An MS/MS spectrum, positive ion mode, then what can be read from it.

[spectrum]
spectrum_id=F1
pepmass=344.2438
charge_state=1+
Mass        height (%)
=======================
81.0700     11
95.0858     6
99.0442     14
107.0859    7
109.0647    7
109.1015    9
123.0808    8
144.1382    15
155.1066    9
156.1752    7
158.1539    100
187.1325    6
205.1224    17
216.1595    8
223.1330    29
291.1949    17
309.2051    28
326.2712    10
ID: Ion formula probably C18H34NO5+. Retention time: 6.7 min.
Fragment ions: 291.1949 C18H27O3+ (2 H2O + NH3 lost) | 216.1595 C11H22NO3+ (C7H12O2 lost) | 187.1325 C10H19O3+ (C8H15NO2 lost) | 158.1539 C9H20NO+ (C9H14O4 lost) | 156.1752 C10H22N+ (C8H12O5 lost) | 155.1066 C9H15O2+ (C9H19NO3 lost) | 109.1015 C8H13+ | 109.0647 C7H9O+ | 107.0859 C8H11+ | 99.0442 C5H7O2+ | 95.0858 C7H11+ | 81.0700 C6H9+

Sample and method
Listed for the study as a whole: environmental samples, Synechococcus
Acquired on: Q Exactive
Sample: material: Synechococcus algae extract only; method: positive mode, Q Exactive, MS2 DDA
Study: DOM LCMS Interlab Ring Trial - Lab 2
Tags: Interlab DOM LCMS ring trial
